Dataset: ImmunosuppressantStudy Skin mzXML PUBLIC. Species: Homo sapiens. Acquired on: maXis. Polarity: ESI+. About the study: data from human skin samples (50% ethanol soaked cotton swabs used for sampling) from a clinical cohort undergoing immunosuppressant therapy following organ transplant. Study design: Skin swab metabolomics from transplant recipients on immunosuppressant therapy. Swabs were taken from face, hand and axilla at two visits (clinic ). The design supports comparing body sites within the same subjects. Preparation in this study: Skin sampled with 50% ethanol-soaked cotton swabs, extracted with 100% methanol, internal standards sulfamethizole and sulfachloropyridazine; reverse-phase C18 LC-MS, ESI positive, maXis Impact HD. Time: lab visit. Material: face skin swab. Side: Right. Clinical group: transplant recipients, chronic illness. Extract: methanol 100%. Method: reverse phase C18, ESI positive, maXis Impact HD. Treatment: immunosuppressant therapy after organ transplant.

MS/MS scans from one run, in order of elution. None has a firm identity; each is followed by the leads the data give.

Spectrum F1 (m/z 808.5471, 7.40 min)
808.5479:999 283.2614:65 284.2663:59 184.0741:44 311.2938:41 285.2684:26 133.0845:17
Best ion formula, uncertain: C45H79NO9P+. This scan alone may not settle the call.

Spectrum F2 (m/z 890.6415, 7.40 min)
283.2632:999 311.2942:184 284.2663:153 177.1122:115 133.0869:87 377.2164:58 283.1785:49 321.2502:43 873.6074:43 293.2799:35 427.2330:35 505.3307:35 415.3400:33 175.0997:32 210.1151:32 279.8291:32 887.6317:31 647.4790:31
[M+NH4]+ of C44H88O16; a weak lead is CCCCCCCCCCCCCCCC(=O)OCCOCCOCCOCCOCCOCCOCCOCCOCCOCCOCCOCCOCCOCCO or something close to it. This scan alone may not settle the call.
Structure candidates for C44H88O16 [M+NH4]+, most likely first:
  CCCCCCCCCCCCCCCC(=O)OCCOCCOCCOCCOCCOCCOCCOCCOCCOCCOCCOCCOCCOCCO, p=0.69
  not listed, p=0.31
Fragment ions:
  m/z 377.2164 C18H33O8+
  m/z 177.1122 C8H17O4+

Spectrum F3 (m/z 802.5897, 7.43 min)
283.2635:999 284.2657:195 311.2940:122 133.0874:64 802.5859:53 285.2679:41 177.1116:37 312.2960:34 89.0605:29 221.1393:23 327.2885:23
[M+NH4]+ of C40H80O14; a weak lead is CCCCCCCCCCCCCCCC(=O)OCCOCCOCCOCCOCCOCCOCCOCCOCCOCCOCCOCCO or something close to it.
Structure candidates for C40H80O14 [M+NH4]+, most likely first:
  CCCCCCCCCCCCCCCC(=O)OCCOCCOCCOCCOCCOCCOCCOCCOCCOCCOCCOCCO, p=0.69
  not listed, p=0.31

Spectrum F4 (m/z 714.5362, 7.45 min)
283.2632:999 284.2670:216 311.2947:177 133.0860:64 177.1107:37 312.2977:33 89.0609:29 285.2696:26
[M+NH4]+ of C36H72O12; probably CCCCCCCCCCCCCCCC(=O)OCCOCCOCCOCCOCCOCCOCCOCCOCCOCCO or a near isomer.
Structure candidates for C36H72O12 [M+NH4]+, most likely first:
  CCCCCCCCCCCCCCCC(=O)OCCOCCOCCOCCOCCOCCOCCOCCOCCOCCO, p=0.73
  not listed, p=0.27

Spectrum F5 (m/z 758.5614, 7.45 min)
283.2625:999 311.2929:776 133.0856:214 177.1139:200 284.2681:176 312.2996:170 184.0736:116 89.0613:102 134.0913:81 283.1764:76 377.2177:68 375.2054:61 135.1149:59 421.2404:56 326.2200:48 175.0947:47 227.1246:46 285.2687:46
Best ion formula, uncertain: C38H80NO13+.
Fragment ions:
  m/z 377.2177 C18H33O8+
  m/z 283.1764 C12H27O7+
  m/z 184.0736 C9H12O4+•
  m/z 177.1139 C11H15NO+•

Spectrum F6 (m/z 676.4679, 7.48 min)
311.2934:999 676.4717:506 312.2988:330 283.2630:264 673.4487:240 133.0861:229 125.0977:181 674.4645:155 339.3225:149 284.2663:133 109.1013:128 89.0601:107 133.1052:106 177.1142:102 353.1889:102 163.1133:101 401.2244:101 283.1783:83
Fragments with one fitting formula: 109.1013 C8H13+, 89.0601 C4H9O2+.

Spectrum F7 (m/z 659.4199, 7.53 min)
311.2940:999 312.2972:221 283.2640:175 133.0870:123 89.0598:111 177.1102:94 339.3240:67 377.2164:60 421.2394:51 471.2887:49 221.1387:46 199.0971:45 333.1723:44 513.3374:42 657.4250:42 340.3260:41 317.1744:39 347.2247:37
Fragments with one fitting formula: 89.0598 C4H9O2+.

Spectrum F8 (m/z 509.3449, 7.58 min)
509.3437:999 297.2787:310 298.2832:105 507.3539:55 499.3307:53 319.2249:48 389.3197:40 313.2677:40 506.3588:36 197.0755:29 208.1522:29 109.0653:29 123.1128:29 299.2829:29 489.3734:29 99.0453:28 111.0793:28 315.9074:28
Best ion formula, uncertain: C29H49O7+. This scan alone may not settle the call.
Fragment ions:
  m/z 509.3437 C29H49O7+ precursor
  m/z 319.2249 C20H31O3+
  m/z 297.2787 C19H37O2+
  m/z 109.0653 C7H9O+

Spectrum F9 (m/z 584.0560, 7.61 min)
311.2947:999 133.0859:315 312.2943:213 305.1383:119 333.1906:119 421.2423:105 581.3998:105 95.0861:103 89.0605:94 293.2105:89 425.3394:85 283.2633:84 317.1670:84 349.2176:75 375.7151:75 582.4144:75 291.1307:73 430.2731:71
Fragments with one fitting formula: 95.0861 C7H11+, 89.0605 C4H9O2+.

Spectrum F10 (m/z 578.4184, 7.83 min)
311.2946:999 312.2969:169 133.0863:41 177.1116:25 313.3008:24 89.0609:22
Candidate ion formulas, none certain: C37H56NO4+ (66% of fragment height).

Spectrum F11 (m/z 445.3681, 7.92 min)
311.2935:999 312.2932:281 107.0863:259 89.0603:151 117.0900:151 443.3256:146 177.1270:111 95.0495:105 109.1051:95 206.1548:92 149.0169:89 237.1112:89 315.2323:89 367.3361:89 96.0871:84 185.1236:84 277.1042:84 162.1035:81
Best ion formula, uncertain: C29H49O3+.
Fragment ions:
  m/z 367.3361 C27H43+
  m/z 315.2323 C21H31O2+
  m/z 177.1270 C12H17O+
  m/z 117.0900 C6H13O2+
  m/z 107.0863 C8H11+
  m/z 95.0495 C6H7O+

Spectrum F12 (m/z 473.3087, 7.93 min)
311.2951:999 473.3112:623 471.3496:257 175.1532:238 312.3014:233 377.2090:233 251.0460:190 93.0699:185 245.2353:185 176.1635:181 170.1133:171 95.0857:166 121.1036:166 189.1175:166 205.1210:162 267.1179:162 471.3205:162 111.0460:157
Fragments with one fitting formula: 95.0857 C7H11+, 93.0699 C7H9+.

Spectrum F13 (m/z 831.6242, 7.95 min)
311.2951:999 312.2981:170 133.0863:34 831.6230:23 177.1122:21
Ion C42H88NO14+, likely [M+NH4]+ of C42H84O14; structure open. The selected precursor is its M+1 isotope peak.

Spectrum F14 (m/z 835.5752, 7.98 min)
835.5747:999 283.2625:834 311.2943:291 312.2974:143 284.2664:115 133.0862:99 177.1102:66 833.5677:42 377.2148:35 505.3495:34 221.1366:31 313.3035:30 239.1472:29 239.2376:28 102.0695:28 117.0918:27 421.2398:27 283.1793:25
Ion C42H84NaO14+, likely [M+Na]+ of C42H84O14; structure open. Likely class: Fatty Acyls. Another ion of the same compound would help confirm this.

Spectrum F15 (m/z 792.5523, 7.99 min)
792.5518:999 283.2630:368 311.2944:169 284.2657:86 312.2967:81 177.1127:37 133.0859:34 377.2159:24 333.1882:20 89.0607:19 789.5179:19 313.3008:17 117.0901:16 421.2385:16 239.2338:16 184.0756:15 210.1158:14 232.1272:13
Best ion formula, uncertain: C45H79NO8P+. This scan alone may not settle the call.
Fragment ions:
  m/z 792.5518 C45H79NO8P+ precursor
  m/z 421.2385 C27H33O4+
  m/z 184.0756 C12H10NO+
  m/z 117.0901 C6H13O2+

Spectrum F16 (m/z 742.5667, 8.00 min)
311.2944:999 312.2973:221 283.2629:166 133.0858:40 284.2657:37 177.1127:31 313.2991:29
[M+NH4]+ of C38H76O12; a weak lead is CCCCCCCCCCCCCCCCCC(=O)OCCOCCOCCOCCOCCOCCOCCOCCOCCOCCO or something close to it. Likely class: Fatty Acyls.
Structure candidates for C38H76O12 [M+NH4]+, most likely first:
  CCCCCCCCCCCCCCCCCC(=O)OCCOCCOCCOCCOCCOCCOCCOCCOCCOCCO, p=0.69
  not listed, p=0.31

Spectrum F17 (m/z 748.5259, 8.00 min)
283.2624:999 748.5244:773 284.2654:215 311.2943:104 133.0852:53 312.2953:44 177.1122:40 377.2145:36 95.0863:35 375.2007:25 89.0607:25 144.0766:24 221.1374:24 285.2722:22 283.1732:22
Best ion formula, uncertain: C38H76NaO12+. The selected precursor is its M+1 isotope peak.

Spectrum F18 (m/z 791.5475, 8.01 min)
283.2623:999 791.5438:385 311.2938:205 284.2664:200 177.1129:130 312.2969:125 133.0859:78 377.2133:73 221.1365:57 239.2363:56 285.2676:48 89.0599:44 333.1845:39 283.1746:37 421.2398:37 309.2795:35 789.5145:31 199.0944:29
Best ion formula, uncertain: C40H80NaO13+. Another ion of the same compound would help confirm this.
Fragment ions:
  m/z 791.5438 C40H80NaO13+ precursor
  m/z 239.2363 C16H31O+
  m/z 177.1129 C8H17O4+
  m/z 89.0599 C4H9O2+

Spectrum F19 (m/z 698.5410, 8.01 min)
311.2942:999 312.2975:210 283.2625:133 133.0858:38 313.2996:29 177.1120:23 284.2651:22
[M+NH4]+ of C36H72O11; a weak lead is CCCCCCCCCCCCCCCCCC(=O)OCCOCCOCCOCCOCCOCCOCCOCCOCCO or something close to it. Likely class: Fatty Acyls.
Structure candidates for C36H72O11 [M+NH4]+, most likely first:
  CCCCCCCCCCCCCCCCCC(=O)OCCOCCOCCOCCOCCOCCOCCOCCOCCO, p=0.69
  not listed, p=0.31

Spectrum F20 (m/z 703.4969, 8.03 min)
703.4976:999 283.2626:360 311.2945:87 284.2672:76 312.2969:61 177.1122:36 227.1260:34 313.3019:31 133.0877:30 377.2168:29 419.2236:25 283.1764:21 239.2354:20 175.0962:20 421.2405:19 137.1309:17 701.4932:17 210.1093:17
Best ion formula, uncertain: C36H72NaO11+.
Structure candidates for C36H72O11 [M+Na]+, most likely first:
  CCCCCCCCCCCCCCCCCC(=O)OCCOCCOCCOCCOCCOCCOCCOCCOCCO, p=0.38
  not listed, p=0.62
Fragment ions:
  m/z 421.2405 C18H38NaO9+
  m/z 419.2236 C18H36NaO9+
  m/z 283.1764 C12H27O7+
  m/z 227.1260 C10H20NaO4+
  m/z 177.1122 C8H17O4+
  m/z 175.0962 C8H15O4+

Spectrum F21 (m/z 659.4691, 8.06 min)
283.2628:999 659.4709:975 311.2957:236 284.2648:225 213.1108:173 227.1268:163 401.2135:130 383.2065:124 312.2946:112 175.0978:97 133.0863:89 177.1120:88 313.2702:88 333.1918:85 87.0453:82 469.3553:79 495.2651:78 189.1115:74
Best ion formula, uncertain: C34H68NaO10+. Another ion of the same compound would help confirm this.
Fragment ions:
  m/z 659.4709 C34H68NaO10+ precursor
  m/z 401.2135 C18H34NaO8+
  m/z 333.1918 C16H29O7+
  m/z 213.1108 C9H18NaO4+
  m/z 189.1115 C9H17O4+

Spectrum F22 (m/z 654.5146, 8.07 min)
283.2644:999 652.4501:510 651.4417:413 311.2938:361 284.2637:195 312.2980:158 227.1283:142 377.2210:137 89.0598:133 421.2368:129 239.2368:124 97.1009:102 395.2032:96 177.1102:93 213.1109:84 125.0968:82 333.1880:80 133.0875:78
Best ion formula, uncertain: C34H72NO10+.
Structure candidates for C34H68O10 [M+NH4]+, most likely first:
  CCCCCCCCCCCCCCCCCC(=O)OCCOCCOCCOCCOCCOCCOCCOCCO, p=0.21
  CC(C)CCCCCCCCCCCCCCC(=O)OCCOCCOCCOCCOCCOCCOCCOCCO, p=0.04
  CCCCCCCCCCCCCCCC(=O)OCCOCCOCCOCCOCCOCCOCCOCCOCC, p=0.04
  not listed, p=0.71
Fragment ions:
  m/z 239.2368 C16H31O+
  m/z 227.1283 C12H19O4+
  m/z 213.1109 C11H17O4+
  m/z 125.0968 C8H13O+
  m/z 97.1009 C7H13+

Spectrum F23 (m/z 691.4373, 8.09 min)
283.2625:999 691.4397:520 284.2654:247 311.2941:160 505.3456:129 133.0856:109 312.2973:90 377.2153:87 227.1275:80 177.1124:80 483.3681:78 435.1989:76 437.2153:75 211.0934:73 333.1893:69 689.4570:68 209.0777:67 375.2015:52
Best ion formula, uncertain: C37H64NaO10+.
Fragment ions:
  m/z 691.4397 C37H64NaO10+ precursor
  m/z 435.1989 C21H32NaO8+
  m/z 227.1275 C12H19O4+
  m/z 211.0934 C9H16NaO4+
  m/z 209.0777 C9H14NaO4+

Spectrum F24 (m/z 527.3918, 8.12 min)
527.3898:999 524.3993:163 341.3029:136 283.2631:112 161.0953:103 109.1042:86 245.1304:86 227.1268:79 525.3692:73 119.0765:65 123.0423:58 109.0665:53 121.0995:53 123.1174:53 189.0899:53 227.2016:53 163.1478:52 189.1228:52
Best ion formula, uncertain: C28H56NaO7+. Likely class: Fatty Acyls. Another ion of the same compound would help confirm this.
Fragment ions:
  m/z 527.3898 C28H56NaO7+ precursor
  m/z 341.3029 C21H41O3+
  m/z 227.2016 C14H27O2+
  m/z 189.0899 C12H13O2+
  m/z 163.1478 C12H19+
  m/z 161.0953 C11H13O+
  m/z 123.1174 C9H15+
  m/z 123.0423 C5H8NaO2+

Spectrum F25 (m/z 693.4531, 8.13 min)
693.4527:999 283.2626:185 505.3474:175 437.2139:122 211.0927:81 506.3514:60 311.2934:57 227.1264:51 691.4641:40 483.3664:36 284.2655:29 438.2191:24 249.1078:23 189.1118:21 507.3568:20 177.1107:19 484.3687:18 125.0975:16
Best ion formula, uncertain: C37H66NaO10+.
Fragment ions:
  m/z 693.4527 C37H66NaO10+ precursor
  m/z 505.3474 C28H50NaO6+
  m/z 437.2139 C21H34NaO8+
  m/z 189.1118 C9H17O4+
